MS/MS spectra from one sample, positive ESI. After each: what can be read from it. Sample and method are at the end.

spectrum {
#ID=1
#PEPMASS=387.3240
387.327,4[C21H43N2O4+ (precursor)]  370.302,13  369.311,7[C21H41N2O3+ (loss of H2O)]  367.303,9  353.290,4
352.288,11[C21H38NO3+ (loss of H2O + NH3)]  351.303,5[C21H39N2O2+ (loss of 2 H2O)]  333.287,4  295.242,6  254.250,4
241.198,4  199.150,4[C15H19+ (loss of C6H24N2O4)]  189.165,5[C14H21+ (loss of C7H22N2O4)]  187.148,6[C14H19+]  177.165,3
173.132,5[C13H17+]  161.133,7[C12H17+]  159.118,8[C12H15+]  159.078,4  158.081,6[C7H12NO3+]
149.131,6  147.119,8  145.101,6[C11H13+]  141.065,11[C6H9N2O2+]  135.118,6[C10H15+]
133.099,13[C5H13N2O2+]  121.100,5[C9H13+]  119.086,5[C9H11+]  117.076,3  116.071,55[C5H10NO2+]
115.088,100[C5H11N2O+]  113.069,5  109.103,4  97.077,5[C5H9N2+]  95.087,4[C7H11+]
70.067,18[C4H8N+]
}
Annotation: [M+H]+ of C21H42N2O4; a weak lead is 3-hydroxyhexadecanoyl ornithine, CCCCCCCCCCCCCC(O)CC(=O)NC(CCCN)C(=O)O or something close to it. Likely class: Carboxylic acids and derivatives. Retention 5.8 min.
Chance of each structure for C21H42N2O4 [M+H]+: 0.27 3-hydroxyhexadecanoyl ornithine, CCCCCCCCCCCCCC(O)CC(=O)NC(CCCN)C(=O)O; 0.73 other

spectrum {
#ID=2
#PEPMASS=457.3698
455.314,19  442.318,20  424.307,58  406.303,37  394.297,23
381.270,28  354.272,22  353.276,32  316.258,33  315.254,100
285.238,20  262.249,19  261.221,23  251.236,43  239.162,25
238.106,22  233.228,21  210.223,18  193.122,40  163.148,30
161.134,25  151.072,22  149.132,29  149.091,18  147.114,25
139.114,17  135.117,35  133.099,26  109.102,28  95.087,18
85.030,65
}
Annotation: Tentative composition C30H49O3+. Some main peaks are unassigned, so the spectrum may be mixed. Retention 5.8 min.

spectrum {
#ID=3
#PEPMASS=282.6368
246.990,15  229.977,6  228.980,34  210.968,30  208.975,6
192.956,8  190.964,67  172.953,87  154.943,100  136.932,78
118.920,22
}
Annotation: Reads as inorganic or metal-containing ion. Retention 6.9 min.

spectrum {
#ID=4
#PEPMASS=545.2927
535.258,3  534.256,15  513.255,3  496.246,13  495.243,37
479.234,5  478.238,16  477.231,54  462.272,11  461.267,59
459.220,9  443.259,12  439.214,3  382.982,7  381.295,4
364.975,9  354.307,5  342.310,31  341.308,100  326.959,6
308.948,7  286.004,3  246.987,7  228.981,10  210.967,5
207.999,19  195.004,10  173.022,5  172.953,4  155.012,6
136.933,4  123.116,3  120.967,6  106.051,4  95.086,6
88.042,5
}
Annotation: Losses from the precursor: C5H8 to 477.231. Fragments with one fitting formula: 95.086 C7H11+. Candidate ion formulas, none certain: C30H42KN4O3+ (83% of fragment height). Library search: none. Retention 7.0 min.

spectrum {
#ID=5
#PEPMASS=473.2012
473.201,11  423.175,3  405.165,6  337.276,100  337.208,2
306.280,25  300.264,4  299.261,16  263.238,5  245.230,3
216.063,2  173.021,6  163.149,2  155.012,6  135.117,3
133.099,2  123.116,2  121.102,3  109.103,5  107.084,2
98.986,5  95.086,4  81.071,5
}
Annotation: Tentative composition C20H34NaO11+. This spectrum alone may not be enough to confirm it. Some main peaks are unassigned, so the spectrum may be mixed. Retention 6.2 min.

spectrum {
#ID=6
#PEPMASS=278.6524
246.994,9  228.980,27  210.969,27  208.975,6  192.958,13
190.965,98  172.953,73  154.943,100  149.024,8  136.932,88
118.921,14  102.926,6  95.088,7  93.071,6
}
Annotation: Reads as inorganic or metal-containing ion. Retention 7.1 min.

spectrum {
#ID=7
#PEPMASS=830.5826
430.267,11  429.264,100[C26H37O5+]  426.316,2  425.312,14  424.308,52[C24H42NO5+]
407.281,8[C24H39O5+]  390.273,9  389.271,36[C24H37O4+]  373.267,3  372.264,25
371.260,96[C24H35O3+]  355.256,3  354.254,19  353.249,81[C24H33O2+]  335.237,3
}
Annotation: [2M+NH4]+ of C24H38O5; probably 3-Dehydrocholic acid, CC(CCC(=O)O)C1CCC2C3C(O)CC4CC(=O)CCC4(C)C3CC(O)C12C or a near isomer. Likely class: Steroids and steroid derivatives. This ion alone may not settle the call. Retention 5.1 min.

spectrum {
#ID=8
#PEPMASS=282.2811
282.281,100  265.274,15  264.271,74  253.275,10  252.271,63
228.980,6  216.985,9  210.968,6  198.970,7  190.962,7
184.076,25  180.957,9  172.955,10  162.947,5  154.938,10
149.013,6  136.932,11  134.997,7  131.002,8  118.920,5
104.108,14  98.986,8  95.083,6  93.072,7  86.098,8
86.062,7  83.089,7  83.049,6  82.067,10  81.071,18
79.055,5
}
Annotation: Losses from the precursor: H2O to 264.271, CH2O to 252.271. Fragments with one fitting formula: 104.108 C5H14NO+, 86.098 C5H12N+, 86.062 C4H8NO+, 81.071 C6H9+, 79.055 C6H7+. Commonly read as 104.108 (choline), though other structures fit. No confident formula. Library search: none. Retention 6.3 min.

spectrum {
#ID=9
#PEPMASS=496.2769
494.383,11  463.273,27  462.269,100  369.196,8  354.177,9[C18H28NO4S+ (loss of C8H14O2)]
351.187,8  338.257,17  337.254,73[C24H33O+ (loss of C2H9NO5S)]  333.175,11[C16H29O5S+ (loss of C10H13NO)]  320.249,7
319.243,25[C24H31+ (loss of C2H11NO6S)]  295.243,9[C22H31+]  243.173,8  241.194,9[C18H25+]  241.156,7
229.164,8[C13H25OS+]  227.180,11[C17H23+]  227.143,24[C16H19O+]  225.166,11[C17H21+]  213.164,23[C16H21+]
211.148,11[C16H19+]  209.134,17[C16H17+]  208.063,46[C7H14NO4S+]  201.164,8[C15H21+]  199.148,21[C15H19+]
185.131,15[C14H17+]  173.134,7[C13H17+]  161.133,13[C12H17+]  159.117,20[C12H15+]  157.102,8[C12H13+]
147.116,17[C11H15+]  145.101,13[C11H13+]  133.100,7[C10H13+]  126.022,58[C2H8NO3S+]  121.101,8[C9H13+]
107.086,8[C8H11+]
}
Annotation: Tentative composition C26H42NO6S+. Retention 4.7 min.

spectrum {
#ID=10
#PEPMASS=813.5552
408.285,6  407.281,25[C24H39O5+]  392.289,5  391.286,30[C24H39O4+]  390.273,10
389.270,43[C24H37O4+]  374.279,15  373.275,91[C24H37O3+]  372.263,8  371.260,35[C24H35O3+]
356.268,19  355.265,100[C24H35O2+]  354.252,18  353.249,75[C24H33O2+]  343.265,4
338.258,3  337.254,14[C24H33O+]  336.241,2  335.238,11[C24H31O+]  325.253,3
319.244,3  307.243,7[C23H31+]  271.169,3  245.154,3  243.139,5[C16H19O2+]
161.133,2  159.117,5[C12H15+]
}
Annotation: Tentative composition C48H77O10+. This ion alone may not settle the call. Retention 4.9 min.

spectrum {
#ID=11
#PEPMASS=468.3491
466.334,10  448.321,5  425.307,5[C21H46O6P+ (loss of C2H5N)]  392.295,5[C20H43NO4P+ (loss of C3H8O2)]  359.216,2
327.327,5[C21H43O2+ (loss of C2H8NO4P)]  313.332,4  312.328,22[C20H42NO+ (loss of C3H9O5P)]  303.187,3  296.328,2
295.321,22  294.318,100[C20H40N+ (loss of C3H11O6P)]  223.047,2  217.128,2  173.021,5[C3H10O6P+]
155.011,13[C3H8O5P+]  149.013,2  142.027,3  98.985,10[H4O4P+]  85.102,2
}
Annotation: Probably LPE O-18:0, C23H50NO6P, as [M+H]+. Retention 7.2 min.

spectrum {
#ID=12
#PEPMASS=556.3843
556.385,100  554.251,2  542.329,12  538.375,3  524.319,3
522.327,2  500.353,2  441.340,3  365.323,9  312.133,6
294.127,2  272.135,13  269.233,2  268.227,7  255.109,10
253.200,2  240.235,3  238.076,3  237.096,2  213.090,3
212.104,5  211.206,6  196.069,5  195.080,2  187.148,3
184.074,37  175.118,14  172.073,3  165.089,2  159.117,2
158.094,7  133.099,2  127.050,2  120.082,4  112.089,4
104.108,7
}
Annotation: Fragments with one fitting formula: 104.108 C5H14NO+. Commonly read as 104.108 (choline), though other structures fit. No confident formula. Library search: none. Retention 5.5 min.

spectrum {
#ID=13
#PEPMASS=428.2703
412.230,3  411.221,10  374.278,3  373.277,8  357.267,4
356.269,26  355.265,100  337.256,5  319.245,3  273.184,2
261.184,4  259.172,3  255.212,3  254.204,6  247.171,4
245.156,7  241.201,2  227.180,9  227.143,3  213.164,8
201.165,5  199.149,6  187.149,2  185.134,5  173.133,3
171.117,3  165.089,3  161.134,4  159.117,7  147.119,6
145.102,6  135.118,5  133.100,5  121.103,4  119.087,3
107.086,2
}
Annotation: Fragments with one fitting formula: 159.117 C12H15+, 145.102 C11H13+. No confident formula. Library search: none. Retention 5.3 min.

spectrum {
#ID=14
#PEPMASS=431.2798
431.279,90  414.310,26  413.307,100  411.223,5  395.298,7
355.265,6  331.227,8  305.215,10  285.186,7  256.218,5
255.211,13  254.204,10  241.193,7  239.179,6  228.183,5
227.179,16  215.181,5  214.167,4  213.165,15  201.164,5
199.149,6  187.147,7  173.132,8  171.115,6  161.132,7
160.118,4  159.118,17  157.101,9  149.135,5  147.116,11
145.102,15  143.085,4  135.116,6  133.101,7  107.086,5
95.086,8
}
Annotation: Tentative composition C24H40NaO5+. Retention 5.3 min.

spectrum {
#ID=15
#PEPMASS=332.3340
330.252,6  284.249,4  226.254,11[C15H32N+ (loss of C8H10)]  212.237,17[C14H30N+ (loss of C9H12)]  120.091,12
119.086,100[C9H11+]  117.072,5[C9H9+]  95.086,5[C7H11+]  91.055,5[C7H7+]
}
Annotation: [M]+ of C23H42N; a weak lead is dodecyl-[(4-ethylphenyl)methyl]-dimethylazanium, CCCCCCCCCCCC[N+](C)(C)Cc1ccc(CC)cc1 or something close to it. Retention 7.0 min.
Chance of each structure for C23H42N [M]+: 0.58 dodecyl-[(4-ethylphenyl)methyl]-dimethylazanium, CCCCCCCCCCCC[N+](C)(C)Cc1ccc(CC)cc1; 0.42 other

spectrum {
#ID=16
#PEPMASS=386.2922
386.292,100[C21H40NO5+ (precursor)]  353.250,15  335.239,6  327.217,8[C18H31O5+ (loss of C3H9N)]  299.137,5
211.148,5[C16H19+ (loss of C5H21NO5)]  187.148,5[C14H19+ (loss of C7H21NO5)]  183.175,27[C12H23O+]  165.164,26[C12H21+]  147.113,9
144.101,9[C7H14NO2+]  123.117,16[C9H15+]  121.106,7  109.102,57[C8H13+]  107.086,7[C8H11+]
97.102,10[C7H13+]  96.089,5  95.086,43[C7H11+]  85.068,5  85.031,6
81.071,13[C6H9+]
}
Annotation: C21H40NO5+; most likely C21H39NO5 as [M+H]+. No structure assigned. Retention 5.4 min.

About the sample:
Source: Mus musculus
Mass spectrometer: impact
Study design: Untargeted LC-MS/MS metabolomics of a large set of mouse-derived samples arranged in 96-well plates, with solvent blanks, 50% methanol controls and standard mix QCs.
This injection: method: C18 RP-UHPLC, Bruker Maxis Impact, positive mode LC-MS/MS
